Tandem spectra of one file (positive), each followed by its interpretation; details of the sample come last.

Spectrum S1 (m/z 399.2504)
>50% at m/z 57.0703 [C4H9+], 199.0729 [C6H16O5P+].
10-50% at m/z 55.0547 [C4H7+], 83.0856 [C6H11+], 98.9842 [H4O4P+], 101.0960 [C6H13O+], 143.0104 [C2H8O5P+], 299.1612 [C12H28O6P+].
<10% at m/z 59.0496 [C3H7O+], 125.0001 [C2H6O4P+], 296.2941, 399.2520 [C18H40O7P+ (precursor)].
-> [M+H]+ of C18H39O7P; best candidate, uncertain: Tri(butoxyethyl)phosphate, CCCCOCCOP(=O)(OCCOCCCC)OCCOCCCC. RT = 10.6 min.
Candidates for C18H39O7P [M+H]+, with the chance of each: Tri(butoxyethyl)phosphate, CCCCOCCOP(=O)(OCCOCCCC)OCCOCCCC, p=0.51; not listed, p=0.49

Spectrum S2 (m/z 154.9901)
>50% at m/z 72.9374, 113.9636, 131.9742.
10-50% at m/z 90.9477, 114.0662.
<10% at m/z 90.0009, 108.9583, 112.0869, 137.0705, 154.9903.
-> Reads as inorganic or metal-containing ion. RT = 10.6 min

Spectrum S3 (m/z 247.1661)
>50% at m/z 124.0869 [C6H10N3+].
10-50% at m/z 91.0541 [C7H7+].
<10% at m/z 61.0401, 80.9480, 83.0604, 84.0445, 129.0656, 136.0758, 138.9811, 148.0869, 177.9669, 182.9705, 205.9113.
-> Ion formula probably C12H19N6+. This spectrum alone may not be enough to confirm it. RT = 10.6 min

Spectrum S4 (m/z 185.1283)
>50% at m/z 126.0913 [C7H12NO+].
10-50% at m/z 114.9563, 116.9718, 117.9796, 125.1073 [C7H13N2+], 143.1178 [C7H15N2O+], 185.1282 [C9H17N2O2+ (precursor)].
<10% at m/z 98.0600 [C5H8NO+], 100.0757 [C5H10NO+], 115.9638, 121.9661, 127.0946, 132.9667, 161.9695.
-> [M+H]+ of C9H16N2O2; a weak lead is N-[3-(2-oxopyrrolidin-1-yl)propyl]acetamide, CC(=O)NCCCN1CCCC1=O or something close to it. RT = 10.6 min.
Candidates for C9H16N2O2 [M+H]+, with the chance of each: N-[3-(2-oxopyrrolidin-1-yl)propyl]acetamide, CC(=O)NCCCN1CCCC1=O, p=0.39; not listed, p=0.61

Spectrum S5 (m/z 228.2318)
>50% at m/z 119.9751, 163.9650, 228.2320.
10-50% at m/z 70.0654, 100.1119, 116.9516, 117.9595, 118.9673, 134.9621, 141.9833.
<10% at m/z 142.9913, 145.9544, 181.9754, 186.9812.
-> Reads as inorganic or metal-containing ion. RT = 10.6 min

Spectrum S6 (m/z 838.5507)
>50% at m/z 73.0287 [C3H5O2+].
10-50% at m/z 57.0704 [C4H9+], 71.0858 [C5H11+], 85.1011 [C6H13+], 89.0599 [C4H9O2+], 121.0648 [C8H9O+], 291.2319 [C19H31O2+].
<10% at m/z 59.0498, 87.0442 [C4H7O2+], 133.0860 [C6H13O3+], 147.0809, 153.8277, 247.2057 [C17H27O+], 427.7351.
-> [M+NH4]+ of C42H76O15; a weak lead is CCCCCCCCCc1ccc(OCCOCCOCCOCCOCCOCCOCCOCCOCCOCCOCCOCCOCC(=O)OC)cc1 or something close to it. RT = 10.6 min.
Candidates for C42H76O15 [M+NH4]+, with the chance of each: CCCCCCCCCc1ccc(OCCOCCOCCOCCOCCOCCOCCOCCOCCOCCOCCOCCOCCC(=O)O)cc1, p=0.20; CCCCCCCCCc1ccc(OCCOCCOCCOCCOCCOCCOCCOCCOCCOCCOCCOCCOCCOC=O)cc1 (in silico), p=0.13; CCCCCCCCCc1ccc(OCCOCCOCCOCCOCCOCCOCCOCCOCCOCCOCCOCCOCC(=O)OC)cc1, p=0.05; not listed, p=0.62

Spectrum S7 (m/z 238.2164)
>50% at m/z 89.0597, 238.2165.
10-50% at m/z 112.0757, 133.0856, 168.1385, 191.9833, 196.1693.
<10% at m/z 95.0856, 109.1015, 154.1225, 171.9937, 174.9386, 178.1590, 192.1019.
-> Ion formula probably C15H28NO+. This spectrum alone may not be enough to confirm it. RT = 10.7 min

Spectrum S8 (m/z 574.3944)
>50% at m/z 73.0286 [C3H5O2+], 89.0596 [C4H9O2+].
10-50% at m/z 57.0703 [C4H9+], 71.0859 [C5H11+], 85.1012 [C6H13+], 121.0647 [C8H9O+], 133.0860 [C6H13O3+], 165.0905 [C10H13O2+], 247.2052 [C17H27O+], 291.2327 [C19H31O2+].
<10% at m/z 147.0804 [C10H11O+], 239.8313, 257.8843, 403.2336 [C20H35O8+].
-> [M+NH4]+ of C30H52O9; a weak lead is CCCCCCCCCc1ccc(OCCOCCOCCOCCOCCOCCOCCC(=O)O)cc1 or something close to it. RT = 10.7 min.
Candidates for C30H52O9 [M+NH4]+, with the chance of each: CCCCCCCCCc1ccc(OCCOCCOCCOCCOCCOCCOCCC(=O)O)cc1, p=0.13; CCCCCCCCCc1ccc(OCCOCCOCCOCCOCCOCCOCCOC=O)cc1 (in silico), p=0.05; not listed, p=0.82

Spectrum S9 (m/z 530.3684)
>50% at m/z 71.0859 [C5H11+], 73.0286 [C3H5O2+], 89.0597.
10-50% at m/z 57.0702 [C4H9+], 85.1013 [C6H13+], 121.0649 [C8H9O+], 133.0859, 165.0912 [C10H13O2+], 291.2325 [C19H31O2+], 359.2072 [C18H31O7+].
<10% at m/z 147.0798 [C10H11O+], 234.7959, 247.2063 [C17H27O+], 530.3704 [C28H52NO8+ (precursor)].
-> [M+NH4]+ of C28H48O8; a weak lead is CCCCCCCCc1ccc(OCCOCCOCCOCCOCCOCCOCC=O)cc1 or something close to it. RT = 10.7 min

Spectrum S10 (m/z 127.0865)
>50% at m/z 59.0608 [C2H7N2+], 85.0761 [C4H9N2+], 108.0443, 127.0866 [C6H11N2O+ (precursor)].
10-50% at m/z 58.0656 [C3H8N+], 69.0339 [C4H5O+], 80.0494 [C5H6N+], 82.0652 [C5H8N+], 84.0808 [C5H10N+], 85.0397 [C3H5N2O+], 86.0601 [C4H8NO+], 100.0756 [C5H10NO+], 109.0759 [C6H9N2+], 110.0600 [C6H8NO+].
-> Ion formula C6H11N2O+; adduct and structure open. RT = 10.7 min

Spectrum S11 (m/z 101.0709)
>50% at m/z 59.0608 [C2H7N2+], 61.0400.
10-50% at m/z 60.0448 [C2H6NO+].
<10% at m/z 101.0709 [C4H9N2O+ (precursor)].
-> Ion formula probably C4H9N2O+. RT = 10.7 min

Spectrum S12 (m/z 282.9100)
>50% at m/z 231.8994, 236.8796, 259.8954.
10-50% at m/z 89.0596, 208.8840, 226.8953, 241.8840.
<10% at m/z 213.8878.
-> Reads as inorganic or metal-containing ion. RT = 10.7 min

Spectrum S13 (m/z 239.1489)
>50% at m/z 89.0598 [C4H9O2+].
10-50% at m/z 114.0663, 133.0863 [C6H13O3+].
<10% at m/z 87.1220, 174.9388, 175.2016, 180.0766, 194.0930.
-> [M+H]+ of C10H22O6; best candidate, uncertain: pentaethylene glycol, OCCOCCOCCOCCOCCO. RT = 10.7 min.
Candidates for C10H22O6 [M+H]+, with the chance of each: pentaethylene glycol, OCCOCCOCCOCCOCCO, p=0.67; not listed, p=0.33

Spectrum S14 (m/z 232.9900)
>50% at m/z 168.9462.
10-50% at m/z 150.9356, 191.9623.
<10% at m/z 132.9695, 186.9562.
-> Reads as inorganic or metal-containing ion. RT = 10.7 min

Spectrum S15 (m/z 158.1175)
>50% at m/z 112.1120 [C7H14N+], 114.0662, 158.1174 [C8H16NO2+ (precursor)].
10-50% at m/z 56.0500 [C3H6N+], 70.0655 [C4H8N+], 72.0810 [C4H10N+], 83.0491 [C5H7O+], 86.0964 [C5H12N+], 98.0603 [C5H8NO+], 102.0550 [C4H8NO2+], 102.0914 [C5H12NO+], 112.0754 [C6H10NO+], 116.0706, 140.0704.
-> Likely formula C8H15NO2 ([M+H]+, ion C8H16NO2+). RT = 10.7 min

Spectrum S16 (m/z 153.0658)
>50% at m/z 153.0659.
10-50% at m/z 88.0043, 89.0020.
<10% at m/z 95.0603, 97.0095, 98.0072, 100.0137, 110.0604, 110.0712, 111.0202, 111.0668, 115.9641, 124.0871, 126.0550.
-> Likely formula C7H8N2O2 ([M+H]+, ion C7H9N2O2+). RT = 10.7 min

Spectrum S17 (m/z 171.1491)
>50% at m/z 89.0709 [C3H9N2O+], 100.0757 [C5H10NO+], 171.1492 [C9H19N2O+ (precursor)].
10-50% at m/z 72.0446 [C3H6NO+].
<10% at m/z 58.0656 [C3H8N+], 59.0608, 83.0855 [C6H11+], 111.0554, 126.0913 [C7H12NO+], 130.0493, 138.8326, 147.9445, 154.0863, 154.1227 [C9H16NO+].
-> [M+H]+ of C9H18N2O; a weak lead is 3-Cyclohexyl-1,1-dimethylurea, CN(C)C(=O)NC1CCCCC1 or something close to it. RT = 10.7 min.
Candidates for C9H18N2O [M+H]+, with the chance of each: 3-Cyclohexyl-1,1-dimethylurea, CN(C)C(=O)NC1CCCCC1, p=0.22; not listed, p=0.78

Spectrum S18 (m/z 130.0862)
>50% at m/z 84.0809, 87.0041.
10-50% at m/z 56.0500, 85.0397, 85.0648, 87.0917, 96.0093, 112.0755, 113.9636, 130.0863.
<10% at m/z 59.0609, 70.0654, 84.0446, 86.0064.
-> Likely formula C6H11NO2 ([M+H]+, ion C6H12NO2+). RT = 10.7 min

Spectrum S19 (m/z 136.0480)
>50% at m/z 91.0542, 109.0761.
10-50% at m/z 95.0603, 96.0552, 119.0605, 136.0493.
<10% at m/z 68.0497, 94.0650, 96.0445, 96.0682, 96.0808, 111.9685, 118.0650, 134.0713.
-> Small ions: 96.0552 C4H6N3+, 68.0497 C4H6N+. RT = 10.7 min

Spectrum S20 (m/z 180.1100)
>50% at m/z 105.0335 [C7H5O+].
10-50% at m/z 116.9719, 135.0555 [C7H7N2O+], 180.1134 [C9H14N3O+ (precursor)].
<10% at m/z 69.0339, 106.0371, 111.9682, 113.9635, 124.0395, 129.9788, 138.1026 [C7H12N3+], 139.0859, 139.9879, 163.0859.
-> Likely formula C9H13N3O ([M+H]+, ion C9H14N3O+). RT = 10.7 min.
Candidates for C9H13N3O [M+H]+, with the chance of each: N,N-bis(aminomethyl)benzamide, NCN(CN)C(=O)c1ccccc1, p=0.12; not listed, p=0.88

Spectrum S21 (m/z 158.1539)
>50% at m/z 112.1120 [C7H14N+], 158.1540 [C9H20NO+ (precursor)].
10-50% at m/z 72.0809 [C4H10N+], 83.0493 [C5H7O+], 98.0600, 102.0914 [C5H12NO+], 114.0661.
<10% at m/z 56.0498 [C3H6N+], 59.0607, 64.0334, 70.0655 [C4H8N+], 99.0551, 114.0914 [C6H12NO+], 135.9813.
-> Likely formula C9H19NO ([M+H]+, ion C9H20NO+). RT = 10.8 min

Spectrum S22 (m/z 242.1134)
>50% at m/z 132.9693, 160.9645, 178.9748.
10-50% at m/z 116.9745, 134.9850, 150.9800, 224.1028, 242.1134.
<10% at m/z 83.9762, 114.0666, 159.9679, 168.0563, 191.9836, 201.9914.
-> Reads as inorganic or metal-containing ion. RT = 10.8 min

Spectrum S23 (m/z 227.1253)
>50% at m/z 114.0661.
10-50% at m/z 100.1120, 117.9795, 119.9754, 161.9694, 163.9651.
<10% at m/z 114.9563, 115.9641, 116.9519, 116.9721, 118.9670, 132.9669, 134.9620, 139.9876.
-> Reads as inorganic or metal-containing ion. RT = 10.8 min

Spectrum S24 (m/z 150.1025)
>50% at m/z 86.0601, 150.1024 [C8H12N3+ (precursor)].
10-50% at m/z 91.0543 [C7H7+], 109.0763 [C6H9N2+], 110.0838, 126.0550, 133.0760 [C8H9N2+].
<10% at m/z 67.0294 [C3H3N2+], 68.0497 [C4H6N+], 83.0604 [C4H7N2+], 108.0443, 110.0600, 123.0915 [C7H11N2+], 134.0706.
-> Ion formula C8H12N3+; adduct and structure open. RT = 10.8 min

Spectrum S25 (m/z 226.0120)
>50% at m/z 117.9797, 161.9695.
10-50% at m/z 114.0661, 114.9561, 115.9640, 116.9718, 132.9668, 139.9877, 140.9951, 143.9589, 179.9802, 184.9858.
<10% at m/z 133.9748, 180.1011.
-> Reads as inorganic or metal-containing ion. RT = 10.8 min

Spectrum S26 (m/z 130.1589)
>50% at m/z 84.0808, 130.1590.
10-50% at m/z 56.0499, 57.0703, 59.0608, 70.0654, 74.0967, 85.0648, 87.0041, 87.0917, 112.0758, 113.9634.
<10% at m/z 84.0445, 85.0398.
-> Ion formula C8H20N+; adduct and structure open. Some main peaks are unassigned, so the spectrum may be mixed. RT = 10.9 min

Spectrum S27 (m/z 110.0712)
>50% at m/z 110.0713 [C5H8N3+ (precursor)].
<10% at m/z 55.0547 [C4H7+], 68.0499 [C4H6N+], 69.0450 [C3H5N2+], 70.0289, 70.0654 [C4H8N+], 82.0652, 83.0495, 83.0606 [C4H7N2+], 87.0041, 88.0043, 93.0448 [C5H5N2+], 96.0093, 97.0096.
-> Ion formula C5H8N3+; adduct and structure open. RT = 10.9 min

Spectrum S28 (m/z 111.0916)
>50% at m/z 111.0916 [C6H11N2+ (precursor)].
10-50% at m/z 70.0654 [C4H8N+].
<10% at m/z 55.0547 [C4H7+], 69.0450 [C3H5N2+], 70.0291, 83.0493, 83.0604 [C4H7N2+], 87.0040, 88.0043, 89.0017, 93.0446, 94.0650 [C6H8N+], 97.0097, 98.0076.
-> Ion formula C6H11N2+; adduct and structure open. This scan alone may not settle the call. RT = 10.9 min

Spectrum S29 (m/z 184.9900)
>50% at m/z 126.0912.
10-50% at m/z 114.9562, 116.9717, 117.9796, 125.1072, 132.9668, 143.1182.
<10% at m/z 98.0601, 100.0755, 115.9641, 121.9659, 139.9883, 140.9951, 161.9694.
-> Reads as inorganic or metal-containing ion. RT = 11.0 min

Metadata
Acquired on: Q Exactive
Run type: blank
Method: C18 RP-UHPLC positive mode, Q Exactive
Dataset: SEED Grants - - Urine
